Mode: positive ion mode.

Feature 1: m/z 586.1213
153.0185   100 [C7H5O4+] / 123.0438   17 [C7H7O2+] / 151.0388   13 [C8H7O3+] / 127.0373   9 / 163.0390   9 [C9H7O3+] / 124.0467   8 / 358.0772   7 [C14H16NO10+] / 165.0556   6 / 171.0311   6 / 393.0586   6 [C21H13O8+] / 135.0421   5 / 271.0613   5 / 139.0361   5 / 289.0672   5 [C19H13OS+] / 349.0814   5 / 405.0579   5 [C22H13O8+] / 395.0843   5 / 164.9945   4 / 257.0376   4 / 273.0139   4 / 154.0233   4 / 441.0796   4 [C22H17O10+]
ID: Best ion formula, uncertain: C24H28NO14S+. Elutes at 6.5 min.

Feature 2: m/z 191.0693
191.0699   100 [precursor] / 176.0461   76 [C10H8O3+•] / 102.0465   54 [C8H6+•] / 115.0540   51 [C9H7+ (loss of C2H4O3)] / 145.0648   40 [C10H9O+ (loss of CH2O2)] / 147.0433   31 [C9H7O2+ (loss of C2H4O)] / 91.0525   30 / 105.0441   30 / 163.0760   24 / 105.0681   24 / 107.0493   22 [C7H7O+ (loss of C4H4O2)] / 177.0501   19 / 121.0508   15 / 173.0590   14 [C11H9O2+ (loss of H2O)] / 161.0610   14 / 129.0360   13 / 90.0480   13 / 162.0683   11 / 77.0364   9 / 131.0549   8 / 144.0560   8 [C10H8O+•] / 101.9083   8
ID: Ion C11H11O3+, likely [M+H]+ of C11H10O3; structure open. Elutes at 6.5 min.

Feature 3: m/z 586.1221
153.0184   100 [C7H5O4+] / 139.0394   14 [C7H7O3+] / 123.0447   13 [C7H7O2+] / 165.0535   10 [C9H9O3+] / 287.0538   8 [C15H11O6+] / 127.0392   7 [C6H7O3+] / 340.0820   7 [C18H14NO6+] / 271.0585   7 [C15H11O5+] / 393.0585   7 [C21H13O8+] / 154.0228   7 / 434.0953   6 / 135.0445   6 [C8H7O2+] / 349.0824   6 / 171.0279   6 [C7H7O5+] / 377.0706   5 [C14H17O12+] / 135.0079   5 / 353.0723   5 / 163.0368   5 / 305.0625   5 [C19H13O2S+] / 214.1562   4 / 274.1027   4 / 109.0279   4 [C6H5O2+]
ID: Best ion formula, uncertain: C24H28NO14S+. A better scan would help confirm this. Elutes at 6.5 min.

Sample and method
Organism or sample type: Nepenthes x ventrata
Acquired on: Bruker Daltonics maXis series
Extract: polar (methanol buffer)
Time: 72 h
Treatment: fed Drosophila melanogaster
Material: pitcher tissue
Method: concentrated injection, positive mode
Study: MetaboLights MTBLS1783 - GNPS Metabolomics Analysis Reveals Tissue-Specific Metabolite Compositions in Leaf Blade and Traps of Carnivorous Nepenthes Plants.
